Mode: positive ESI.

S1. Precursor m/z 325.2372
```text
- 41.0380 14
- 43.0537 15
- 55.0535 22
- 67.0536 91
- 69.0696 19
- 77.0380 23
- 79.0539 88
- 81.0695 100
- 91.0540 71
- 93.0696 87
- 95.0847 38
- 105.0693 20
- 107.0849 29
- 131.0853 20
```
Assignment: Likely the lipid MG 16:3 (C19H32O4, [M+H]+). Estimated probability 0.81. Retention time: 122 s.
Fragment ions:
- m/z 41.0380 C3H5+
- m/z 43.0537 C3H7+
- m/z 55.0535 C4H7+
- m/z 67.0536 C5H7+
- m/z 69.0696 C5H9+
- m/z 77.0380 C6H5+
- m/z 79.0539 C6H7+
- m/z 81.0695 C6H9+
- m/z 91.0540 C7H7+
- m/z 93.0696 C7H9+
- m/z 95.0847 C7H11+
- m/z 105.0693 C8H9+
- m/z 107.0849 C8H11+
- m/z 131.0853 C10H11+ (C9H22O4 lost)

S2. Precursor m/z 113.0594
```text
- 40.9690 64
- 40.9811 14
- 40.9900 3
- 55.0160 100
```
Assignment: Tentative composition C6H9O2+. A better scan would help confirm this. Some main peaks are unassigned, so the spectrum may be mixed. Retention time: 125 s.

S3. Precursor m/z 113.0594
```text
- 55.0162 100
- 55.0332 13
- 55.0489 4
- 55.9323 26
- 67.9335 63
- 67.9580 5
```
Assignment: Tentative composition C6H9O2+. Some main peaks are unassigned, so the spectrum may be mixed. Retention time: 125 s.

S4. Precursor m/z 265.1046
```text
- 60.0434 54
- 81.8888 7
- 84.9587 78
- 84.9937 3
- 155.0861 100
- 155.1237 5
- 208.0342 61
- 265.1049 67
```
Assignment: Tentative composition C12H18NaO5+. A better scan would help confirm this. Some main peaks are unassigned, so the spectrum may be mixed. Retention time: 127 s.

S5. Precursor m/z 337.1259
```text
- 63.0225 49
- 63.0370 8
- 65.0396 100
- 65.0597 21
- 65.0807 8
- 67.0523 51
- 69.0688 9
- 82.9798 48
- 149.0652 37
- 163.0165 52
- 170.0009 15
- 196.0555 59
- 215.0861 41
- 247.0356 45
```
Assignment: Composition C15H22NaO7+; not identified further. A better scan would help confirm this. Retention time: 127 s.

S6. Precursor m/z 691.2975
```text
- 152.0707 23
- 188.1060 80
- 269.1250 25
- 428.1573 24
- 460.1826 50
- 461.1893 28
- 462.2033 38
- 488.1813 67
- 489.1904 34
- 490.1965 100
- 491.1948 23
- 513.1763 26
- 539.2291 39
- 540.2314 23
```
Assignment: Likely formula C36H42N4O10 ([M+H]+, ion C36H43N4O10+). A better scan would help confirm this. Estimated probability 0.74. Retention time: 129 s.
Fragment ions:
- m/z 152.0707 C8H10NO2+
- m/z 188.1060 C12H14NO+
- m/z 428.1573 C25H22N3O4+
- m/z 488.1813 C27H26N3O6+
- m/z 489.1904 C29H29O7+
- m/z 490.1965 C27H28N3O6+
- m/z 491.1948 C26H27N4O6+
- m/z 540.2314 C28H34N3O8+ (C8H9NO2 lost)
Chance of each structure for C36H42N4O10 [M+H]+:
- COC(=O)CCC1C(=C2c3[nH]c(Cc4[nH]c(C=O)c(C)c4CCO)c(C)c3C(=O)C2C(=O)OC)N=C(C=C2NC(=O)C(C(O)CO)=C2C)C1C (in silico): 12%
- other: 88%

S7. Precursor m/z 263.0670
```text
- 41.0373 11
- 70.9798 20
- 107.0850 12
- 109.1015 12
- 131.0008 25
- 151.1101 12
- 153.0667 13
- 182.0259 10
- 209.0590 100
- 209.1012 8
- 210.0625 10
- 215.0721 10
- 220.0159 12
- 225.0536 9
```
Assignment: Composition C15H12NaO3+; not identified further. A better scan would help confirm this. Retention time: 132 s.

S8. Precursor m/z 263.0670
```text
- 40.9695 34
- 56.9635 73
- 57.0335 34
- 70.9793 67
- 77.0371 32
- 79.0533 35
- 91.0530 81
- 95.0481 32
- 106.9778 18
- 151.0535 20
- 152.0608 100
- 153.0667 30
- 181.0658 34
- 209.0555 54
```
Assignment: Tentatively Methyl 2-benzoylbenzoate, COC(=O)c1ccccc1C(=O)c1ccccc1 or a related isomer (C15H12O3, [M+Na]+). Estimated probability 0.58. Retention time: 133 s.
Fragment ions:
- m/z 57.0335 C3H5O+
- m/z 79.0533 C6H7+ (C9H5NaO3 lost)
- m/z 91.0530 C7H7+ (C8H5NaO3 lost)
- m/z 95.0481 C6H7O+ (C9H5NaO2 lost)
- m/z 151.0535 C12H7+ (C3H5NaO3 lost)
- m/z 152.0608 C12H8+•
- m/z 209.0555 C12H10NaO2+ (C3H2O lost)
Chance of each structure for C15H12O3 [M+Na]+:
- Methyl 2-benzoylbenzoate, COC(=O)c1ccccc1C(=O)c1ccccc1: 46%
- other: 54%

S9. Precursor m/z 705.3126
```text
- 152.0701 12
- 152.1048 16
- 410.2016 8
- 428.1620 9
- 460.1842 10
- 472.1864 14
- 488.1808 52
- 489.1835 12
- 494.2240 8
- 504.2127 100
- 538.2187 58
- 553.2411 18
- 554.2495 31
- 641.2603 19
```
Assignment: Formula candidates: C38H49N4O5S2+ 0.24. Retention time: 133 s.

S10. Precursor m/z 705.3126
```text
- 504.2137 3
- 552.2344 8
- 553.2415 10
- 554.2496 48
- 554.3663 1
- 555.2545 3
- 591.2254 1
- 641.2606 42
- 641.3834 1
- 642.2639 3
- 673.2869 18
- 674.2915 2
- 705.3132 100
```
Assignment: Formula candidates: C36H49O14+ 0.24. Neutral losses: CH4O to 673.2869. Retention time: 143 s.

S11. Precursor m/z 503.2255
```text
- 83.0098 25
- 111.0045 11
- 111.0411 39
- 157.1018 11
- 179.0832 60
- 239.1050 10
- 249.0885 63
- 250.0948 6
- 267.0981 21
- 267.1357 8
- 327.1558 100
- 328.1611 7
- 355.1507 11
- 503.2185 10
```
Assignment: Tentative composition C25H36NaO9+. This ion alone may not settle the call. Estimated probability 0.65. Retention time: 150 s.
Fragment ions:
- m/z 83.0098 C2H4NaO2+
- m/z 111.0045 C3H4NaO3+
- m/z 111.0411 C4H8NaO2+
- m/z 157.1018 C12H13+
- m/z 249.0885 C15H14NaO2+
- m/z 267.0981 C15H16NaO3+
- m/z 327.1558 C18H24NaO4+ (C7H12O5 lost)
- m/z 355.1507 C19H24NaO5+ (C6H12O4 lost)
- m/z 503.2185 C25H36NaO9+ precursor

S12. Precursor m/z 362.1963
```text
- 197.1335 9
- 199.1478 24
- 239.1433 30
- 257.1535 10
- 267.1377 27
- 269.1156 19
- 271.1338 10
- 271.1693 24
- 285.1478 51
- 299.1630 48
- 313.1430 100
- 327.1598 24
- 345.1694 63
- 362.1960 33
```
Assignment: Reads as calcium adduct ion (CaC16H34O6+). Estimated probability 0.81. Retention time: 151 s.

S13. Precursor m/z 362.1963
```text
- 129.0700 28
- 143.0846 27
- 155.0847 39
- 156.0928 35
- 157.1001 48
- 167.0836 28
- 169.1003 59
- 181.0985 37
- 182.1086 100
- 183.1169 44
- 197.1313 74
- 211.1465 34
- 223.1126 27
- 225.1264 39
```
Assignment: Reads as calcium adduct ion (CaC16H34O6+). Estimated probability 0.69. Retention time: 151 s.

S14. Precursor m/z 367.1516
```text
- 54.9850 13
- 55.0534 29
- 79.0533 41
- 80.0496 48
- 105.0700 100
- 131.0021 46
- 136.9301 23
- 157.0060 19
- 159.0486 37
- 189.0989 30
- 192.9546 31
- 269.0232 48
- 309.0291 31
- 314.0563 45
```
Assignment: Tentative composition C20H24NaO5+. A better scan would help confirm this. Some main peaks are unassigned, so the spectrum may be mixed. Retention time: 152 s.

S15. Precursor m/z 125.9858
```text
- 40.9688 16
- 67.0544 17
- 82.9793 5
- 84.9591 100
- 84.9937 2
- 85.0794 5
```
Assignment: Likely inorganic or metal-containing ion. A better scan would help confirm this. Estimated probability 0.71. Retention time: 153 s.

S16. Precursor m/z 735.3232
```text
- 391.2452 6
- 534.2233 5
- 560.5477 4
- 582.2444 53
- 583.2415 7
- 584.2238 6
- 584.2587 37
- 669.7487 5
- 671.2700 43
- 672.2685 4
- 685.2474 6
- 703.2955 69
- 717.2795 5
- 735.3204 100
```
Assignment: Formula candidates: C39H51N4O6S2+ 0.22. Neutral losses: CH4O to 703.2955. Retention time: 154 s.

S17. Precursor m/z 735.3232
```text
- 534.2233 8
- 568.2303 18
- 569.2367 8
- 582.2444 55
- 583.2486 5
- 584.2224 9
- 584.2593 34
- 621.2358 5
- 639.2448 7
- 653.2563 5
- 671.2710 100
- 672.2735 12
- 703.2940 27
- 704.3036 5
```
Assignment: Formula candidates: C39H51N4O6S2+ 0.22. Neutral losses: CH4O to 703.2940. Retention time: 154 s.

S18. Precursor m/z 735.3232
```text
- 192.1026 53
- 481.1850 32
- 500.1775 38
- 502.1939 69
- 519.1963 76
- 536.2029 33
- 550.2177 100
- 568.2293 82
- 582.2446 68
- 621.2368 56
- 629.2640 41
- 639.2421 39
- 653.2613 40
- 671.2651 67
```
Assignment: No confident match or formula. Retention time: 154 s.

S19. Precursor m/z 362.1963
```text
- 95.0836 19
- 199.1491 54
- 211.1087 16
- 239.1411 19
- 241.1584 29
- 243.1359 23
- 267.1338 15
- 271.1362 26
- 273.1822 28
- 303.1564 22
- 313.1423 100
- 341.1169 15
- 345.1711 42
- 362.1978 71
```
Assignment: Tentative composition C20H28NO5+. Estimated probability 0.88. Retention time: 154 s.
Fragment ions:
- m/z 199.1491 C15H19+ (C5H9NO5 lost)
- m/z 239.1411 C17H19O+ (C3H9NO4 lost)
- m/z 241.1584 C17H21O+ (C3H7NO4 lost)
- m/z 243.1359 C16H19O2+ (C4H9NO3 lost)
- m/z 271.1362 C20H17N+•
- m/z 273.1822 C18H25O2+ (C2H3NO3 lost)
- m/z 303.1564 C18H23O4+ (C2H5NO lost)
- m/z 313.1423 C19H21O4+ (CH7NO lost)
- m/z 345.1711 C20H25O5+ (NH3 lost)
- m/z 362.1978 C20H28NO5+ precursor

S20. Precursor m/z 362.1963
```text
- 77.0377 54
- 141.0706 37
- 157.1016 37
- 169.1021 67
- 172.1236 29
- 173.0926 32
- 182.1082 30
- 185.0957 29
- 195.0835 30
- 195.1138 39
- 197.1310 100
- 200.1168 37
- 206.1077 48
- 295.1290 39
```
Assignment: Tentative composition C20H28NO5+. Estimated probability 0.82. Retention time: 154 s.
Fragment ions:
- m/z 77.0377 C6H5+
- m/z 141.0706 C11H9+
- m/z 157.1016 C12H13+
- m/z 172.1236 C13H16+•
- m/z 182.1082 C14H14+•
- m/z 185.0957 C13H13O+ (C7H15NO4 lost)
- m/z 197.1310 C15H17+ (C5H11NO5 lost)

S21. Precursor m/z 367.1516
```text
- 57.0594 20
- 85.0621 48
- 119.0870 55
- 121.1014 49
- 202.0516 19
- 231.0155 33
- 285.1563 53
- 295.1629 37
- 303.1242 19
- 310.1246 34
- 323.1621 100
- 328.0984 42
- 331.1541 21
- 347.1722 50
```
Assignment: Tentative composition C20H24NaO5+. Retention time: 154 s.

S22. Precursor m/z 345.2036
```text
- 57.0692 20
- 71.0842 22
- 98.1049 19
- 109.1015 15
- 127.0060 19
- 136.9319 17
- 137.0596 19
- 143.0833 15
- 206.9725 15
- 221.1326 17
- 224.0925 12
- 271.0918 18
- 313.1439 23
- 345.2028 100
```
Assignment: Tentative composition C19H30NaO4+. Retention time: 155 s.

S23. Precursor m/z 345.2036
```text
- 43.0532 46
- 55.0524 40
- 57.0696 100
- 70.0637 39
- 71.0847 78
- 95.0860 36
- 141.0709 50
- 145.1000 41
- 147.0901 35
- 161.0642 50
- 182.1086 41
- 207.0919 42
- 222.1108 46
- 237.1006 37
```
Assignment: Small ions: 95.0860 C7H11+, 71.0847 C5H11+, 57.0696 C4H9+, 43.0532 C3H7+. Retention time: 155 s.

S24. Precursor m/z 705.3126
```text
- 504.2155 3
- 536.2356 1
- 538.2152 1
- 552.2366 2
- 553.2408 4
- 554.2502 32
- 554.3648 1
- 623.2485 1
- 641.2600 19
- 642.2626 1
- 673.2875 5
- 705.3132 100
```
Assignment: Formula candidates: C36H49O14+ 0.21. Neutral losses: CH4O to 673.2875. Retention time: 156 s.

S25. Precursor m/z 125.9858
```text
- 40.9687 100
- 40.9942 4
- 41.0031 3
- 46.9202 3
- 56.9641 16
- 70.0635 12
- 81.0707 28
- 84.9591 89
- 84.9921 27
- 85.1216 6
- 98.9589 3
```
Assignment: Likely inorganic or metal-containing ion. Estimated probability 0.80. Retention time: 156 s.

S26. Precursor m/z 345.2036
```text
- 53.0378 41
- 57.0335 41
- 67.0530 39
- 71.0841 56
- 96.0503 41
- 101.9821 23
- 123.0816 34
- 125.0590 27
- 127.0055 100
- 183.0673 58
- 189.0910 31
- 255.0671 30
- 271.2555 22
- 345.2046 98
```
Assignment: Small ions: 57.0335 C3H5O+. Retention time: 157 s.

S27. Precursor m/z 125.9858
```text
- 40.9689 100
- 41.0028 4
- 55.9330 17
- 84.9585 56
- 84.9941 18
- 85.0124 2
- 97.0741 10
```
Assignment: Likely inorganic or metal-containing ion. Estimated probability 0.80. Retention time: 158 s.

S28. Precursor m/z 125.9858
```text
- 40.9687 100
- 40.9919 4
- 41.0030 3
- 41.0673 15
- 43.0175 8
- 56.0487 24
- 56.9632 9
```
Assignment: Likely inorganic or metal-containing ion. Estimated probability 0.80. Retention time: 158 s.

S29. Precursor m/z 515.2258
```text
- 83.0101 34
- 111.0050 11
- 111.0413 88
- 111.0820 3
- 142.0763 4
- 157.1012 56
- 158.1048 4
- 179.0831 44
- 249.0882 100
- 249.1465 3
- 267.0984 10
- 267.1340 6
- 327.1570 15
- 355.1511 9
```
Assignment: Likely formula C26H36O9 ([M+Na]+, ion C26H36NaO9+). This ion alone may not settle the call. Estimated probability 0.76. Retention time: 160 s.
Fragment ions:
- m/z 83.0101 C2H4NaO2+
- m/z 111.0050 C3H4NaO3+
- m/z 111.0413 C4H8NaO2+
- m/z 157.1012 C12H13+
- m/z 249.0882 C15H14NaO2+
- m/z 267.0984 C15H16NaO3+
- m/z 267.1340 C16H20NaO2+

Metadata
Species: Thapsia garganica
Preparation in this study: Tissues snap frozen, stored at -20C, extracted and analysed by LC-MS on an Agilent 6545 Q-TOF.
Study: Thapsia Chemical Defense
